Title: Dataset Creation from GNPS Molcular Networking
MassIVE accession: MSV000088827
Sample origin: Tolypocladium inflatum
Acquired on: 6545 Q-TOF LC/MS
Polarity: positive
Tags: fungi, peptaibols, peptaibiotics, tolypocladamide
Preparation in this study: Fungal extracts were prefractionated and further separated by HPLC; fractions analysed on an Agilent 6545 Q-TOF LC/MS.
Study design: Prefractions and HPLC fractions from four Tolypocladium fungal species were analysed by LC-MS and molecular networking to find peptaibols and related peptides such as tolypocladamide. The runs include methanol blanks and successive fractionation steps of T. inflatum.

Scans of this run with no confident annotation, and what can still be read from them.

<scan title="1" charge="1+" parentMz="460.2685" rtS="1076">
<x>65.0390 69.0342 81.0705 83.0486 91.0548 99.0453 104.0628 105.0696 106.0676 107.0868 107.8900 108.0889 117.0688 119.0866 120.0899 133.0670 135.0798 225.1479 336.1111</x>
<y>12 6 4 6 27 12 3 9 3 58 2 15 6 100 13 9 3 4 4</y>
<assignment>"C5H5+" "C4H5O+" "" "C5H7O+" "C7H7+" "" "" "C8H9+" "" "" "" "" "" "C9H11+" "" "" "" "" ""</assignment>
</scan>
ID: Composition C26H38NO6+; not identified further. This scan alone may not settle the call.

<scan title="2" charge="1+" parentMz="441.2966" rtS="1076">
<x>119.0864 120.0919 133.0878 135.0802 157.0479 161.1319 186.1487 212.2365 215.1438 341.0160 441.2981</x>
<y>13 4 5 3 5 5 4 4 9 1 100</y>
<assignment>"C9H11+" "" "" "C9H11O+" "C5H10NaO4+" "C12H17+" "" "" "C15H19O+" "" "C26H42NaO4+ (precursor)"</assignment>
</scan>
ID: Best ion formula, uncertain: C26H42NaO4+. Likely class: Benzene and substituted derivatives. This scan alone may not settle the call.
Ranked candidates for C26H42O4 [M+Na]+: Diisononyl phthalate, CC(C)CCCCCCOC(=O)c1ccccc1C(=O)OCCCCCCC(C)C (28%); not listed (72%)

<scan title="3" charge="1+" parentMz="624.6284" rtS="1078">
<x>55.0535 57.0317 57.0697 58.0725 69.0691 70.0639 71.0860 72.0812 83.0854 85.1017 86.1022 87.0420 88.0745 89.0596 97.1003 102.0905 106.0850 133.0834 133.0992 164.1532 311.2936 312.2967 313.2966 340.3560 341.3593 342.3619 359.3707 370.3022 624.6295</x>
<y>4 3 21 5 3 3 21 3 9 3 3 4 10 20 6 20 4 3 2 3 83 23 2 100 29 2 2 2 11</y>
<assignment>"C4H7+" "" "C4H9+" "" "" "" "C5H11+" "" "C6H11+" "" "" "" "" "" "C7H13+" "C5H12NO+" "" "" "" "" "C20H39O2+" "" "" "" "" "" "" "" "C40H82NO3+ (precursor)"</assignment>
</scan>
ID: Best ion formula, uncertain: C40H82NO3+. This scan alone may not settle the call.
Ranked candidates for C40H81NO3 [M+H]+: 2-[2-hydroxyethyl(octadecyl)amino]ethyl octadecanoate, CCCCCCCCCCCCCCCCCCN(CCO)CCOC(=O)CCCCCCCCCCCCCCCCC (18%); N-(1,3-dihydroxyoctadecyl)docosanamide, CCCCCCCCCCCCCCCCCCCCCC(=O)NC(O)CC(O)CCCCCCCCCCCCCCC (3%); not listed (79%)
